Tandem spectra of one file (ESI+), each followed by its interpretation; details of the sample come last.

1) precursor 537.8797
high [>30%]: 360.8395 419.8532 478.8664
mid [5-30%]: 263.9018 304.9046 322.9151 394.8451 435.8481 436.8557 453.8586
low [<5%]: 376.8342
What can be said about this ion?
Likely inorganic or metal-containing ion. RT = 26.2 min

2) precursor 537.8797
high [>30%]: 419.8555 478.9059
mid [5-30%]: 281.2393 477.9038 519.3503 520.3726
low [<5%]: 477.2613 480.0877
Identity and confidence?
Likely inorganic or metal-containing ion. RT = 26.2 min

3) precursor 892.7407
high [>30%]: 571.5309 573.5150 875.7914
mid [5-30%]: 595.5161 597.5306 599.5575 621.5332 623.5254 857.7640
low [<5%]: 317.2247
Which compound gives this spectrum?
Composition C57H98NO6+; not identified further. A better scan would help confirm this. RT = 26.3 min

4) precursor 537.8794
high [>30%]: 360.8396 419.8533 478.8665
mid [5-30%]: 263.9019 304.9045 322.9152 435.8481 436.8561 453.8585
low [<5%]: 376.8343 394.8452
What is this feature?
Likely inorganic or metal-containing ion. RT = 26.3 min

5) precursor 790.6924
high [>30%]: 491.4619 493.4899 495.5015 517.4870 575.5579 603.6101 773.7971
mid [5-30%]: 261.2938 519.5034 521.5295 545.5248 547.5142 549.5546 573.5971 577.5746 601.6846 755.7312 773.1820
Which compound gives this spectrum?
Composition C49H92NO6+; not identified further. A better scan would help confirm this. RT = 26.3 min

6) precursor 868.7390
high [>30%]: 95.0856 [C7H11+] 109.1012 [C8H13+] 121.1016 [C9H13+] 261.2219 [C18H29O+] 571.4734 [C37H63O4+] 572.4749 573.4881 [C37H65O4+] 597.4880 [C39H65O4+] 598.4904 852.7144
mid [5-30%]: 107.0856 [C8H11+] 119.0854 [C9H11+] 123.1171 [C9H15+] 135.1168 [C10H15+] 147.1159 [C11H15+] 263.2372 [C18H31O+] 574.4815 [C36H64NO4+] 834.6991 [C54H92NO5+]
Identity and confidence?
Composition C55H98NO6+; not identified further. Likely class: Glycerolipids. RT = 26.4 min

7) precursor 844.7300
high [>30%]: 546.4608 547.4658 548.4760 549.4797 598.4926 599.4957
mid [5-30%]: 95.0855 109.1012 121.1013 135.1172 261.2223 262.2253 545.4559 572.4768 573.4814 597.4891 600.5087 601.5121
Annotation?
Tentative composition C53H96NO6+. What was isolated is the M+2 isotope of that ion. RT = 26.4 min

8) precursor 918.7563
high [>30%]: 597.5004 [C43H65O+] 599.5162 [C43H67O+] 901.7602
mid [5-30%]: 337.2495 573.5145 [C37H67NO3+•] 619.4835 621.4976 [C37H67NO6+•] 623.5105 [C37H69NO6+•] 625.5474 647.5228 [C40H71O6+] 883.8608
low [<5%]: 317.2079 571.5331
Best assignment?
Tentative composition C59H100NO6+. Likely class: Glycerolipids. RT = 26.5 min

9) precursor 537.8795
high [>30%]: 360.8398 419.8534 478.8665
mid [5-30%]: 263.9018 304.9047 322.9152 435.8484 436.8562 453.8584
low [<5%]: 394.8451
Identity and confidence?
Likely inorganic or metal-containing ion. RT = 26.5 min

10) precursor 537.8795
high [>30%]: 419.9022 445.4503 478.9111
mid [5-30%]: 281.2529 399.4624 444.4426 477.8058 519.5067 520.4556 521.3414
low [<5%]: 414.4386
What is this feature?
Likely inorganic or metal-containing ion. RT = 26.5 min

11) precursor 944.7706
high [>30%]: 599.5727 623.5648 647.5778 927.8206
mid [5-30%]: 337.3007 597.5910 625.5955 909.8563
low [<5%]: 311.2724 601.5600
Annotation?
Tentative composition C61H102NO6+. RT = 26.5 min

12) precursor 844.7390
high [>30%]: 547.5323 573.5356 827.7843
mid [5-30%]: 545.5847 601.5917 [C41H77O2+] 809.8006
low [<5%]: 575.5287
Identity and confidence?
Composition C53H98NO6+; not identified further. A better scan would help confirm this. RT = 26.7 min

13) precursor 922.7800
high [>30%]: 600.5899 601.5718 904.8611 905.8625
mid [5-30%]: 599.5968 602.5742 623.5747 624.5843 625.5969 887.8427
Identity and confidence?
Tentative composition C59H102NO6+. What was isolated is the M+2 isotope of that ion. RT = 26.8 min

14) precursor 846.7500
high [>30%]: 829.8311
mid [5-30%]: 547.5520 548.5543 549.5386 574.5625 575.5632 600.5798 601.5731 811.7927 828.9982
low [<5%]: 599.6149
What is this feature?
Tentative composition C53H100NO6+. A better scan would help confirm this. Some main peaks are unassigned, so the spectrum may be mixed. RT = 26.8 min

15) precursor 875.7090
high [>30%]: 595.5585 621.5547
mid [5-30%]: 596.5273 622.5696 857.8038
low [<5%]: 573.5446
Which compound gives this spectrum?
Composition C55H96NaO6+; not identified further. A better scan would help confirm this. RT = 26.8 min

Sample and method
Species: Homo sapiens
Mass spectrometer: LTQ Velos ETD
Material: blood plasma
Clinical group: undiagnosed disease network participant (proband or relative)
Method: LC-MS/MS lipidomics, positive mode
Project: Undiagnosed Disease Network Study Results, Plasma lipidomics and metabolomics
